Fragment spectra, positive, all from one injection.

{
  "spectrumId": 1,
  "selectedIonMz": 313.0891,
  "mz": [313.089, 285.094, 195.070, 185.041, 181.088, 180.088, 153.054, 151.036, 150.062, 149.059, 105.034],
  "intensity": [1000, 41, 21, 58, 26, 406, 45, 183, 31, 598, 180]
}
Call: Ion C12H18NaO8+, likely [M+Na]+ of C12H18O8; structure open. This scan alone may not settle the call. (p = 0.90). Elutes at 41 s.
Candidates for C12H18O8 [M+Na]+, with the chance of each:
2,5-dimethyl-4-hydroxy-3(2H)-furanone beta-glucopyranoside, CC1=C(OC2OC(CO)C(O)C(O)C2O)C(=O)C(C)O1 41%
CC1=C(OC2OC(CO)C(O)C(O)C2O)OC(C)C1=O 7%
CC1=C(OC2OC(CO)C(O)C(O)C2O)C(=O)OC1C 6%
not listed 46%

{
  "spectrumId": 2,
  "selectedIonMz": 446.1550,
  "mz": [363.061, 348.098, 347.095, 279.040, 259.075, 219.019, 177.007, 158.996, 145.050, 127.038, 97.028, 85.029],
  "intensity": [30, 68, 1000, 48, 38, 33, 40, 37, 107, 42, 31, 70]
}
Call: By mass alone: 145.050 C6H9O4+, 85.029 C4H5O2+. Elutes at 84 s.

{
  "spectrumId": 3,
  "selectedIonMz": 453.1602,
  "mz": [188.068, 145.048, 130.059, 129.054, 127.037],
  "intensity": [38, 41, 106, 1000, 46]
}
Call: Ion formula probably C18H29O13+. (p = 0.88). Elutes at 56 s.
Candidates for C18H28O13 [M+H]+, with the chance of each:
CC1=C(OC2OC(CO)C(OC3OC(CO)C(O)C(O)C3O)C(O)C2O)C(=O)C(C)O1 24%
not listed 76%

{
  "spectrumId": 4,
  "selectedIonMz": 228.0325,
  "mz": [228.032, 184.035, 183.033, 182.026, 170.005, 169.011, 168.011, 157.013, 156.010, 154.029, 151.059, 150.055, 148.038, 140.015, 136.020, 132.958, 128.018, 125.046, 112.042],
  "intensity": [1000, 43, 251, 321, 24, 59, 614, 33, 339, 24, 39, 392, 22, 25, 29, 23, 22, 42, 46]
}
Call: Ion formula probably C9H10NO4S+. This spectrum alone may not be enough to confirm it. (p = 0.84). Elutes at 32 s.
Candidates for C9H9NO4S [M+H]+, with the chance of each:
O=C(O)C1CSc2cc(O)c(O)cc2N1 (in silico) 13%
not listed 87%

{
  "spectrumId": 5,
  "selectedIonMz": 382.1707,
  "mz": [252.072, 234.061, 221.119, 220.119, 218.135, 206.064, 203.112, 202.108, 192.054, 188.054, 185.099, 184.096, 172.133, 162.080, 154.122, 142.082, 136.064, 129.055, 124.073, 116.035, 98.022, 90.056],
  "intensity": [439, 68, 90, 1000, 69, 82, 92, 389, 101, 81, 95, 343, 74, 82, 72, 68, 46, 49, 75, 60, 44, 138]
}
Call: Ion formula C15H28NO10+; adduct and structure open. This scan alone may not settle the call. Elutes at 42 s.

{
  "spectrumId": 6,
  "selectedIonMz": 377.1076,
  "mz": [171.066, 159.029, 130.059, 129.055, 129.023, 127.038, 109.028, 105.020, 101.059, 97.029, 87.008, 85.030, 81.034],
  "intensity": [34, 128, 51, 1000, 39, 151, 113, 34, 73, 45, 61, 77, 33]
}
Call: Assigned ions: 159.029 C6H7O5+, 129.055 C6H9O3+, 109.028 C6H5O2+. [M+H]+ of C15H20O11; a weak lead is Furaneol 4-(6-malonylglucoside), CC1=C(OC2OC(COC(=O)CC(=O)O)C(O)C(O)C2O)C(=O)C(C)O1 or something close to it. (p = 0.54). Elutes at 161 s.
Candidates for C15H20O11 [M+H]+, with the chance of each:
Furaneol 4-(6-malonylglucoside), CC1=C(OC2OC(COC(=O)CC(=O)O)C(O)C(O)C2O)C(=O)C(C)O1 54%
CC1=C(OC2OC(COC(=O)CC(=O)O)C(O)C(O)C2O)OC(C)C1=O 5%
not listed 41%

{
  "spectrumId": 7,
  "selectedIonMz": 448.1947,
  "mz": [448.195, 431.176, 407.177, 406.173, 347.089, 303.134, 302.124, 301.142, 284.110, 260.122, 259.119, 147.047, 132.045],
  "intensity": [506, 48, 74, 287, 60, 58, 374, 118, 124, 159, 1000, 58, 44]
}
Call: Peaks explained: 406.173 C18H24N5O6+, 302.124 C14H16N5O3+, 259.119 C13H15N4O2+. [M+H]+ of C19H25N7O6; best candidate, uncertain: NC1=NC2NCC(CNc3ccc(C(=O)NC(CCC(=O)O)C(=O)O)cc3)NC2C(=O)N1. (p = 0.57). Elutes at 112 s.
Candidates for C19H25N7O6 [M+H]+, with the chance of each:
NC1=NC2NCC(CNc3ccc(C(=O)NC(CCC(=O)O)C(=O)O)cc3)NC2C(=O)N1 57%
not listed 43%

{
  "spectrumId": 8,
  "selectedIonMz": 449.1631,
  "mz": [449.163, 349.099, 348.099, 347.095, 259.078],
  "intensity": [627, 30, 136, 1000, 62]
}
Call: Ion C17H30NaO12+, likely [M+Na]+ of C17H30O12; structure open. This ion alone may not settle the call. (p = 0.85). Elutes at 82 s.

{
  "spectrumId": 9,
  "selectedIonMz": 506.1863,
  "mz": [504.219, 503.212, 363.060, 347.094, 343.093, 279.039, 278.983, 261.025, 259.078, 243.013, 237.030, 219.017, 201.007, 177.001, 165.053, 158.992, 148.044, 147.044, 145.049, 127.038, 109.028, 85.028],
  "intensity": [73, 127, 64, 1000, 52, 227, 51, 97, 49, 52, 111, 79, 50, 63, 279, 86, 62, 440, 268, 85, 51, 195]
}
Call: Ion formula probably C21H32NO13+. This ion alone may not settle the call. Some main peaks are unassigned, so the spectrum may be mixed. Elutes at 109 s.

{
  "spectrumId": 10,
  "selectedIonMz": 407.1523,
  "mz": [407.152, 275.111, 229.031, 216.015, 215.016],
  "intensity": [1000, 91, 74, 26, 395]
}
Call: Ion C15H28NaO11+, likely [M+Na]+ of C15H28O11; structure open. This ion alone may not settle the call. (p = 0.89). Elutes at 31 s.

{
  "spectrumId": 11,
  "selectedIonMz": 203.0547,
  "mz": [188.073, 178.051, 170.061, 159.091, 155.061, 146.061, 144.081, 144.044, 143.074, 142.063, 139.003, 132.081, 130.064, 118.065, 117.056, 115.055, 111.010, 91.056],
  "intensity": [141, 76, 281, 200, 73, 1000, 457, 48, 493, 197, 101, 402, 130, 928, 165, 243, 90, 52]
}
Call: Ion formula C8H11O6+; adduct and structure open. This scan alone may not settle the call. Some main peaks are unassigned, so the spectrum may be mixed. Elutes at 52 s.

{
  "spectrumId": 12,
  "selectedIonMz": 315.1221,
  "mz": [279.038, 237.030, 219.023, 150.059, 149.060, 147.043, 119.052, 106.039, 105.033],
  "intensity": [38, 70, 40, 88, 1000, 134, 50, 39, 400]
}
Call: [M+H]+ of C18H18O5, probably Diethylene glycol dibenzoate, O=C(OCCOCCOC(=O)c1ccccc1)c1ccccc1. This scan alone may not settle the call. (p = 0.78). Elutes at 109 s.
Candidates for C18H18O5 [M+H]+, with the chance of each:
Diethylene glycol dibenzoate, O=C(OCCOCCOC(=O)c1ccccc1)c1ccccc1 78%
not listed 22%

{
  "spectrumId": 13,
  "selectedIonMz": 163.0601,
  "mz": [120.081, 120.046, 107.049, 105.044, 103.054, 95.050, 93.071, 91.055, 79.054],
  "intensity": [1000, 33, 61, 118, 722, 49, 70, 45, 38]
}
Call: Unknown. Elutes at 29 s.

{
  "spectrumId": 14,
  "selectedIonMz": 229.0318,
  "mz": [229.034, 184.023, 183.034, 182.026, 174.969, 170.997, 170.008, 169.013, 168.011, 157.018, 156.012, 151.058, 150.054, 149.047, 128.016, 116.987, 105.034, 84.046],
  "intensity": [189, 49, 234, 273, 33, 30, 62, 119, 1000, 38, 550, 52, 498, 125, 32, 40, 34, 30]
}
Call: Ion formula probably C7H10NaO7+. This ion alone may not settle the call. Some main peaks are unassigned, so the spectrum may be mixed. Elutes at 28 s.

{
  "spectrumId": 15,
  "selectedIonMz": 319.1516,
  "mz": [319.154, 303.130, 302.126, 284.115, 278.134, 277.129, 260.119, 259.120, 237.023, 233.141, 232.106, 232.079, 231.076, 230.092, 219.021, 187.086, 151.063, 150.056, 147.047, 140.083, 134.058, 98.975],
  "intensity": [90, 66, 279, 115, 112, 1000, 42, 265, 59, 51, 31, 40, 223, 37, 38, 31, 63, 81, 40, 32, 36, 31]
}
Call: Main product ions: 302.126 C14H16N5O3+, 284.115 C14H14N5O2+, 277.129 C13H17N4O3+, 231.076 C12H11N2O3+. Ion formula probably C14H19N6O3+. (p = 0.77). Elutes at 117 s.

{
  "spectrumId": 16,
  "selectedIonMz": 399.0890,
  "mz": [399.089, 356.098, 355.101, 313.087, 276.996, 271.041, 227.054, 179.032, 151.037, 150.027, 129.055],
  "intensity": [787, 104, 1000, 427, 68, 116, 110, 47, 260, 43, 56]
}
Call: Peaks explained: 355.101 C14H20NaO9+, 151.037 C6H8NaO3+, 129.055 C6H9O3+. [M+Na]+ of C15H20O11; a weak lead is Furaneol 4-(6-malonylglucoside), CC1=C(OC2OC(COC(=O)CC(=O)O)C(O)C(O)C2O)C(=O)C(C)O1 or something close to it. (p = 0.56). Elutes at 160 s.
Candidates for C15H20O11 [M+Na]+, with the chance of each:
Furaneol 4-(6-malonylglucoside), CC1=C(OC2OC(COC(=O)CC(=O)O)C(O)C(O)C2O)C(=O)C(C)O1 56%
CC1=C(OC2OC(COC(=O)CC(=O)O)C(O)C(O)C2O)OC(C)C1=O 9%
not listed 35%

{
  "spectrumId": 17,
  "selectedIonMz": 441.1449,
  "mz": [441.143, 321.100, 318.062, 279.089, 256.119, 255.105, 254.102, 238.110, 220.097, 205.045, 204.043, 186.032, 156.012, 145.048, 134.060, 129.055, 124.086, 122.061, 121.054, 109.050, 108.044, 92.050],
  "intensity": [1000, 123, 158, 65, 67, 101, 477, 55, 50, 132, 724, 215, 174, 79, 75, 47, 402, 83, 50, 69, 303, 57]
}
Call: Main product ions: 254.102 C12H16NO5+, 124.086 C6H10N3+. [M+H]+ of C18H24N4O7S, probably Cc1cc(C)nc(NS(=O)(=O)c2ccc(NC3OC(CO)C(O)C(O)C3O)cc2)n1. (p = 0.75). Elutes at 63 s.
Candidates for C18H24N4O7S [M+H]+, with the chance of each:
Cc1cc(C)nc(NS(=O)(=O)c2ccc(NC3OC(CO)C(O)C(O)C3O)cc2)n1 75%
not listed 25%

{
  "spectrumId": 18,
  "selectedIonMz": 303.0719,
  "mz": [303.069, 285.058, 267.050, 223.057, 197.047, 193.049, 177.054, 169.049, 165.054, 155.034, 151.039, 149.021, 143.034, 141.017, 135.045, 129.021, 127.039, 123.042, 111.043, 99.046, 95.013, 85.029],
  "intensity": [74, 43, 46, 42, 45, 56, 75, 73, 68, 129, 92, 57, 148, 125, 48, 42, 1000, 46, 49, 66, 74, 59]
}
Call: Main product ions: 177.054 C10H9O3+, 155.034 C7H7O4+, 151.039 C8H7O3+, 143.034 C6H7O4+, 141.017 C6H5O4+, 127.039 C6H7O3+. Ion formula probably C12H15O9+. (p = 0.67). Elutes at 27 s.
Candidates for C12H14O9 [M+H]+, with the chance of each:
O=C(O)C1OC(Oc2cc(O)cc(O)c2)C(O)C(O)C1O 20%
not listed 80%

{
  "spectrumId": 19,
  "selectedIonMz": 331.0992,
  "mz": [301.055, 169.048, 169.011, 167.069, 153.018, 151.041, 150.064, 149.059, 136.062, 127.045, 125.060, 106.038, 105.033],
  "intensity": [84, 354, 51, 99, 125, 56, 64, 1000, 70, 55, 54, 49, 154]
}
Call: By mass alone: 136.062 C5H6N5+, 125.060 C7H9O2+. Elutes at 39 s.

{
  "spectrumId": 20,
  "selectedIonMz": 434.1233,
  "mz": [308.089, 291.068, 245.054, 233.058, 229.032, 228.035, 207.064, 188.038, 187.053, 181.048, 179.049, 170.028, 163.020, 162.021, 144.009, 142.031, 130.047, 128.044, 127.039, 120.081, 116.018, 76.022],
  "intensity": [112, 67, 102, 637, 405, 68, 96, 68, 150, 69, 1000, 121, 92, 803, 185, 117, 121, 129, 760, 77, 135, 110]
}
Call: Ion C16H24N3O9S+, likely [M+H]+ of C16H23N3O9S; structure open. (p = 0.87). Elutes at 31 s.

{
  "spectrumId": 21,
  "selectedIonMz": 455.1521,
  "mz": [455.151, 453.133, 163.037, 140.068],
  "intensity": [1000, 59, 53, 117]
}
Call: Ion formula C19H28NaO11+; adduct and structure open. This ion alone may not settle the call. Elutes at 145 s.

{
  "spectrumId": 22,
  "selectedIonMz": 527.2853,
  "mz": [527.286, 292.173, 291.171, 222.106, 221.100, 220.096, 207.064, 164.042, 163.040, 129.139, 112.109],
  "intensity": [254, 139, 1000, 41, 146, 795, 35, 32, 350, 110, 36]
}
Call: Fragments: 291.171 C16H23N2O3+, 220.096 C12H14NO3+. [M+H]+ of C28H38N4O6; best candidate, uncertain: O=C(C=Cc1ccc(O)c(O)c1)NCCCNCCCCNCCCNC(=O)C=Cc1ccc(O)c(O)c1. (p = 0.64). Elutes at 163 s.
Candidates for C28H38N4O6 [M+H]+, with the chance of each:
O=C(C=Cc1ccc(O)c(O)c1)NCCCNCCCCNCCCNC(=O)C=Cc1ccc(O)c(O)c1 64%
NCCCNCCCCN(CCCNC(=O)C=Cc1ccc(O)c(O)c1)C(=O)C=Cc1ccc(O)c(O)c1 4%
NCCCN(CCCCN(CCCN)C(=O)C=Cc1ccc(O)c(O)c1)C(=O)C=Cc1ccc(O)c(O)c1 4%
not listed 28%

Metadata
Source given for the study: food metagenome
Acquired on: maXis
Study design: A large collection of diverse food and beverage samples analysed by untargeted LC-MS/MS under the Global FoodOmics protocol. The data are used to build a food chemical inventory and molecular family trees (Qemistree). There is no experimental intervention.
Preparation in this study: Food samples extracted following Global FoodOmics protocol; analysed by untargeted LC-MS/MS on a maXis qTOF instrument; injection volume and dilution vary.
Sample metadata: material: ground cherry; method: dilution 1x
Project: GFOP - subsets - Qemistree
Accession: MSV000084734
